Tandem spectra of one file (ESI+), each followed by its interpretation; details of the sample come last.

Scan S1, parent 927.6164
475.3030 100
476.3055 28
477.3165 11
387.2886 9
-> Ion formula probably C52H88NaO12+. RT = 4.4 min.
Assigned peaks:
387.2886 C25H39O3+
477.3165 C26H46NaO6+

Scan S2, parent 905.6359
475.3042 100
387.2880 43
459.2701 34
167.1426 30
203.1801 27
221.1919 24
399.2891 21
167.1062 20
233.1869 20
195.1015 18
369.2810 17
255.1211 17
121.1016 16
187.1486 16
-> Ion formula probably C52H89O12+. This ion alone may not settle the call. RT = 4.4 min.
Assigned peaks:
121.1016 C9H13+
167.1062 C10H15O2+
167.1426 C11H19O+
195.1015 C11H15O3+
255.1211 C13H19O5+
387.2880 C25H39O3+
399.2891 C26H39O3+
475.3042 C28H43O6+

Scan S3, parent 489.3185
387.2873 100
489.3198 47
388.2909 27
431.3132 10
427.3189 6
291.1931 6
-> Ion formula probably C27H46NaO6+. This ion alone may not settle the call. RT = 4.5 min.
Assigned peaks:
291.1931 C16H28NaO3+
489.3198 C27H46NaO6+ precursor

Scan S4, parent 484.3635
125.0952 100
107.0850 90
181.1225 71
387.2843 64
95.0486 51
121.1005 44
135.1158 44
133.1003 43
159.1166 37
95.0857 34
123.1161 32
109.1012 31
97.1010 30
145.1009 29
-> Ion formula probably C27H50NO6+. RT = 4.5 min.
Assigned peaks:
95.0486 C6H7O+
95.0857 C7H11+
97.1010 C7H13+
107.0850 C8H11+
109.1012 C8H13+
121.1005 C9H13+
123.1161 C9H15+
125.0952 C8H13O+
133.1003 C10H13+
135.1158 C10H15+
145.1009 C11H13+
159.1166 C12H15+
181.1225 C11H17O2+

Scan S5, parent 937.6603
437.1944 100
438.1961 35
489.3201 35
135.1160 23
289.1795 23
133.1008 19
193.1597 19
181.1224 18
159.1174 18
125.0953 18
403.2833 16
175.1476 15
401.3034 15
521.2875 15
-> Small ions: 135.1160 C10H15+, 133.1008 C10H13+. RT = 4.5 min

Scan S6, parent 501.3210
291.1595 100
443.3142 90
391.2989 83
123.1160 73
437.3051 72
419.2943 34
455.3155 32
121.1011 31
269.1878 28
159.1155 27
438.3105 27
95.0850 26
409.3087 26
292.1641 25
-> Likely formula C30H44O6 ([M+H]+, ion C30H45O6+). RT = 4.6 min.
Assigned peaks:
95.0850 C7H11+
121.1011 C9H13+
123.1160 C9H15+
159.1155 C12H15+
269.1878 C19H25O+
391.2989 C28H39O+
409.3087 C28H41O2+ (C2H4O4 lost)
419.2943 C29H39O2+ (CH6O4 lost)
437.3051 C29H41O3+ (CH2O2 + H2O lost)
443.3142 C28H43O4+ (C2H2O2 lost)
455.3155 C29H43O4+ (CH2O2 lost)

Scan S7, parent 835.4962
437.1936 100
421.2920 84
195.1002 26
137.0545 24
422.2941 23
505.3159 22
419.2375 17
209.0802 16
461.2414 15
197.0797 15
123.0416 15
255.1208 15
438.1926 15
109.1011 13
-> Small ions: 109.1011 C8H13+. RT = 4.6 min

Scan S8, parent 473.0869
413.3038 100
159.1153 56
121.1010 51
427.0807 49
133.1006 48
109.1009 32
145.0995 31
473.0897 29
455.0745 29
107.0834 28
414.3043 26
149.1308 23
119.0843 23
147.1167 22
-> Ion formula C26H17O9+; adduct and structure open. This scan alone may not settle the call. RT = 4.6 min

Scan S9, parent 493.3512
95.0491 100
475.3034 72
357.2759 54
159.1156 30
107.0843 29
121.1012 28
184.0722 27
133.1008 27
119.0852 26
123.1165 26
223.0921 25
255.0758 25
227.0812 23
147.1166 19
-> Ion formula probably C29H49O6+. RT = 4.6 min.
Assigned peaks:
95.0491 C6H7O+
107.0843 C8H11+
119.0852 C9H11+
121.1012 C9H13+
123.1165 C9H15+
133.1008 C10H13+
147.1166 C11H15+
159.1156 C12H15+
184.0722 C9H12O4+•
357.2759 C24H37O2+

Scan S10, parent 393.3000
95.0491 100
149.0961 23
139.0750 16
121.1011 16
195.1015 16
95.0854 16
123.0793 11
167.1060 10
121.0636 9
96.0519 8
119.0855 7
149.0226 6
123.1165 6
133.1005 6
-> Ion formula probably C24H41O4+. RT = 4.7 min.
Candidates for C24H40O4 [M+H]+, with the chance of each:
Muqubilin, CC(=CCCC1(C)CCC(C(C)C(=O)O)OO1)CCC1=C(C)CCCC1(C)C: 5%
CC(C)=CCCC(C)=CCCC(C)=CCCC1(C)CCC(C(C)C(=O)O)OO1: 5%
C=C1CCCC2C1(C)CCC(C)C2(C)CCC1(C)CCC(C(C)C(=O)O)OO1: 4%
Hyodeoxycholic acid, CC(CCC(=O)O)C1CCC2C3CC(O)C4CC(O)CCC4(C)C3CCC12C: 4%
something else: 82%
Assigned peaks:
95.0491 C6H7O+
95.0854 C7H11+
119.0855 C9H11+
121.0636 C8H9O+
121.1011 C9H13+
123.1165 C9H15+
133.1005 C10H13+
139.0750 C8H11O2+
149.0226 C8H5O3+
149.0961 C10H13O+
167.1060 C10H15O2+
195.1015 C11H15O3+

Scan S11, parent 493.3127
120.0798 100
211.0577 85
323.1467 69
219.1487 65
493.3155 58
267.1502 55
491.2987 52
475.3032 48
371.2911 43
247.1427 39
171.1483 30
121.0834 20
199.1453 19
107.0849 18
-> Small ions: 120.0798 C8H10N+, 107.0849 C8H11+. RT = 4.7 min

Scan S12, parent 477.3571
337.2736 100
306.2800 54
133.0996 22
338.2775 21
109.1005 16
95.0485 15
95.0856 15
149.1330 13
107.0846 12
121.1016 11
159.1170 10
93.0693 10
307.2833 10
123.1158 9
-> Ion formula probably C29H49O5+. RT = 4.8 min.
Assigned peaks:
93.0693 C7H9+
95.0485 C6H7O+
95.0856 C7H11+
107.0846 C8H11+
109.1005 C8H13+
121.1016 C9H13+
123.1158 C9H15+
159.1170 C12H15+
337.2736 C21H37O3+

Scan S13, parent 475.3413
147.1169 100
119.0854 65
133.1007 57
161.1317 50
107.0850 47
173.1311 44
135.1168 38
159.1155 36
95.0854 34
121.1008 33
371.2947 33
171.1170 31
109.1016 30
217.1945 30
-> Ion formula probably C29H47O5+. RT = 5.0 min.
Assigned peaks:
95.0854 C7H11+
107.0850 C8H11+
109.1016 C8H13+
119.0854 C9H11+
121.1008 C9H13+
133.1007 C10H13+
135.1168 C10H15+
147.1169 C11H15+
159.1155 C12H15+
161.1317 C12H17+
171.1170 C13H15+
173.1311 C13H17+
217.1945 C16H25+
371.2947 C25H39O2+

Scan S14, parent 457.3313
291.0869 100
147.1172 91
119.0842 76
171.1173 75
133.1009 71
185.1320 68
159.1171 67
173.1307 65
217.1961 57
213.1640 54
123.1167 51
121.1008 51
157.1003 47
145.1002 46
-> Ion formula C29H45O4+; adduct and structure open. RT = 5.0 min.
Assigned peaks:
119.0842 C9H11+
121.1008 C9H13+
123.1167 C9H15+
133.1009 C10H13+
145.1002 C11H13+
147.1172 C11H15+
157.1003 C12H13+
159.1171 C12H15+
185.1320 C14H17+
213.1640 C16H21+

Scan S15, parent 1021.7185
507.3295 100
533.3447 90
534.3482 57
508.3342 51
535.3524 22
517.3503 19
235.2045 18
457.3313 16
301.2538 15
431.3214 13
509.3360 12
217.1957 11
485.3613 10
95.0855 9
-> Ion formula probably C58H101O14+. RT = 5.0 min

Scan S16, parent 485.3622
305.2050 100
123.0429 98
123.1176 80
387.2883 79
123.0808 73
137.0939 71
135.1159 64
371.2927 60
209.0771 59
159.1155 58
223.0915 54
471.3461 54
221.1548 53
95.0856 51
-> Ion formula C31H49O4+; adduct and structure open. RT = 5.0 min

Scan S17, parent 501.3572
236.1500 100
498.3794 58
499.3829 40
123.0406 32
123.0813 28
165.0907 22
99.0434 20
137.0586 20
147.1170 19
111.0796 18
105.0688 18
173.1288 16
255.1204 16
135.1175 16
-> Ion formula probably C31H49O5+. Much of the strong signal is not assigned to this ion. RT = 5.1 min

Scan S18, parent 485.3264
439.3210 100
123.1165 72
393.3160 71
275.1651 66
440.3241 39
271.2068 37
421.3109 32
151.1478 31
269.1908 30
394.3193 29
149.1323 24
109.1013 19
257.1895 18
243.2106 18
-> Likely formula C30H44O5 ([M+H]+, ion C30H45O5+). RT = 5.1 min

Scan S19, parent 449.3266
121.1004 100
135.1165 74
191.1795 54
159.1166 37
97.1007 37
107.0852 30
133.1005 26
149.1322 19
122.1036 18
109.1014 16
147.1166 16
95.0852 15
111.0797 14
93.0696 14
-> Ion formula probably C27H45O5+. RT = 5.2 min.
Assigned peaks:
93.0696 C7H9+
95.0852 C7H11+
97.1007 C7H13+
107.0852 C8H11+
109.1014 C8H13+
111.0797 C7H11O+
121.1004 C9H13+
133.1005 C10H13+
135.1165 C10H15+
147.1166 C11H15+
149.1322 C11H17+
159.1166 C12H15+
191.1795 C14H23+

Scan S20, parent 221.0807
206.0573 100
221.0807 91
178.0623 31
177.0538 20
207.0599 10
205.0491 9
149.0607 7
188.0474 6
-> Likely Eugenitin, COc1cc2oc(C)cc(=O)c2c(O)c1C or a close isomer (C12H12O4, [M+H]+). Likely class: Benzopyrans. RT = 5.3 min.
Candidates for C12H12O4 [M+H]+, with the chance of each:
Eugenitin, COc1cc2oc(C)cc(=O)c2c(O)c1C: 37%
2,6-dimethyl-5-methoxyl-7-hydroxylchromone, COc1c(C)c(O)cc2oc(C)cc(=O)c12: 6%
Isoeugenitin, COc1cc(O)c2c(=O)cc(C)oc2c1C: 4%
something else: 53%
Assigned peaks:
177.0538 C10H9O3+ (C2H4O lost)
178.0623 C10H10O3+•
205.0491 C11H9O4+ (CH4 lost)
206.0573 C11H10O4+•
221.0807 C12H13O4+ precursor

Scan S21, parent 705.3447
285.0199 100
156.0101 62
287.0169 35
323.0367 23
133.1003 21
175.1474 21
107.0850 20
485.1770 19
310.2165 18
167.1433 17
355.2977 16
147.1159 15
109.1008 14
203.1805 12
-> Small ions: 147.1159 C11H15+, 133.1003 C10H13+, 109.1008 C8H13+, 107.0850 C8H11+. RT = 5.3 min

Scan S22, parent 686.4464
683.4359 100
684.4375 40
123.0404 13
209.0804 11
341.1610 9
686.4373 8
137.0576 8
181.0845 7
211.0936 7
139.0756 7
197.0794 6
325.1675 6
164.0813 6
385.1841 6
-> Ion formula C35H61N5NaO7+; adduct and structure open. This ion alone may not settle the call. Much of the strong signal is not assigned to this ion. RT = 5.4 min

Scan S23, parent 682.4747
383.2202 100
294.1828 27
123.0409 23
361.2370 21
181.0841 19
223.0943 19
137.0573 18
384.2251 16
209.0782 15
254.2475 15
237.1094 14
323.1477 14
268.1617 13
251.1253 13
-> Ion formula probably C35H64N5O8+. This scan alone may not settle the call. RT = 5.5 min.
Assigned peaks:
137.0573 C6H7N3O+•
181.0841 C8H11N3O2+•
209.0782 C9H11N3O3+•
223.0943 C10H13N3O3+•
237.1094 C11H15N3O3+•
251.1253 C12H17N3O3+•
254.2475 C16H32NO+

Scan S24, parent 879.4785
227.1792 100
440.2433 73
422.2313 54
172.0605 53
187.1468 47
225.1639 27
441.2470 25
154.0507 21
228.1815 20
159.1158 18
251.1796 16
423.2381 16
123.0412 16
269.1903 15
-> Possibly a dimer of the ion at 440.2433. Small ions: 159.1158 C12H15+. RT = 5.8 min

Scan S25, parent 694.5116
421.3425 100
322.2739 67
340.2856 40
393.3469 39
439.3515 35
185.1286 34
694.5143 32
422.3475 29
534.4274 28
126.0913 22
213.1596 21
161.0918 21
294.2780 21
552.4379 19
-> Small ions: 161.0918 C6H13N2O3+, 126.0913 C7H12NO+. RT = 6.0 min

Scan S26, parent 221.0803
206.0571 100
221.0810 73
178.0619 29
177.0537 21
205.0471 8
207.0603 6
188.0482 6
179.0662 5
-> Likely Eugenitin, COc1cc2oc(C)cc(=O)c2c(O)c1C or a close isomer (C12H12O4, [M+H]+). Likely class: Benzopyrans. RT = 6.5 min.
Candidates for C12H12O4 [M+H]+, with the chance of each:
Eugenitin, COc1cc2oc(C)cc(=O)c2c(O)c1C: 36%
2,6-dimethyl-5-methoxyl-7-hydroxylchromone, COc1c(C)c(O)cc2oc(C)cc(=O)c12: 6%
Isoeugenitin, COc1cc(O)c2c(=O)cc(C)oc2c1C: 4%
something else: 54%
Assigned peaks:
177.0537 C10H9O3+ (C2H4O lost)
178.0619 C10H10O3+•
206.0571 C11H10O4+•
221.0810 C12H13O4+ precursor

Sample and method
Species: Acrophialophora levis
Instrument: impact HD
Preparation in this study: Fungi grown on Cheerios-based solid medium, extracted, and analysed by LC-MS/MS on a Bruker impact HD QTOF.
Material: fungal culture extract
Medium: Cheerios-based medium
Study: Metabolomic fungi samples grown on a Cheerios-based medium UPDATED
Keywords: Metabolomic, fungi, Microbes, Cheerios
Repository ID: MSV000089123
